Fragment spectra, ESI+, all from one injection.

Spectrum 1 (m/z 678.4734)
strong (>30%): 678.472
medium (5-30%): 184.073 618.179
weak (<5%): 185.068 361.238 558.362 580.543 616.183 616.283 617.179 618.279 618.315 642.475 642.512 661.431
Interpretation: A weak lead: PC 27:1;O, C35H68NO9P, [M+H]+. Retention time: 175 s.

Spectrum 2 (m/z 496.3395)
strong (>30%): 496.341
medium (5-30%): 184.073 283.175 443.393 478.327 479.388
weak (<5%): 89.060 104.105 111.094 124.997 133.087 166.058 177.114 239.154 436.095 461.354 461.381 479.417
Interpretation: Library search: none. No confident formula. By mass alone: 133.087 C6H13O3+, 89.060 C4H9O2+. Retention time: 184 s.

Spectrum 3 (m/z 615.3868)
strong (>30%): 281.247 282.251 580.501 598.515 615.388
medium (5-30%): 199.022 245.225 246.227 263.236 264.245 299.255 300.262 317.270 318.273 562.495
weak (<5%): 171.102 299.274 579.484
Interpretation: The ion is C34H56NaO8+. Another ion of the same compound would help confirm this. Retention time: 187 s.

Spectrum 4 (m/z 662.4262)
strong (>30%): 161.133 [C12H17+] 627.391 [C37H55O8+] 662.426 [C37H60NO9+ precursor]
medium (5-30%): 143.030 201.128 [C14H17O+] 245.227 [C18H29+] 255.132 263.236 [C18H31O+] 263.254 283.135 [C21H17N+•] 285.151 301.140 347.148 [C19H23O6+] 357.243 [C23H33O3+] 365.166 385.242 403.240 421.250
Interpretation: Best ion formula, uncertain: C37H60NO9+. Confidence 0.62. Retention time: 189 s.

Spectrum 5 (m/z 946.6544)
strong (>30%): 602.346 [C30H53NO9P+]
medium (5-30%): 602.377 [C35H55O6P+•]
Interpretation: Best ion formula, uncertain: C54H93NO10P+. Confidence 0.67. Retention time: 203 s.

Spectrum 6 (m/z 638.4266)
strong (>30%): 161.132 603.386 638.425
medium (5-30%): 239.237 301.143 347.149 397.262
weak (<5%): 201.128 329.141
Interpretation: Ion C35H60NO9+, likely [M+NH4]+ of C35H56O9; structure open. Retention time: 215 s.

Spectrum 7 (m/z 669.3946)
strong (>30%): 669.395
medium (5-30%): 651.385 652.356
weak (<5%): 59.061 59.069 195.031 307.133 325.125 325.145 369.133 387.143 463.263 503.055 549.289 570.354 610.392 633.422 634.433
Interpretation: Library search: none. No confident formula. Neutral losses: H2O to 651.385, HCl to 633.422. By mass alone: 59.061 C2H7N2+. Retention time: 223 s.

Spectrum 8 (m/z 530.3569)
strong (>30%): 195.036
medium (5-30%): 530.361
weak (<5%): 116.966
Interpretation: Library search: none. Formula candidates: C26H54NNaO6P+ (score 0.13, explains 88%). Retention time: 238 s.

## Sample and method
Source: Homo sapiens
Time: about 3 weeks, before tenth ECT
Clinical group: treatment-resistant depression
Material: blood plasma
Treatment: electroconvulsive therapy
Method: QTOF positive mode
Study: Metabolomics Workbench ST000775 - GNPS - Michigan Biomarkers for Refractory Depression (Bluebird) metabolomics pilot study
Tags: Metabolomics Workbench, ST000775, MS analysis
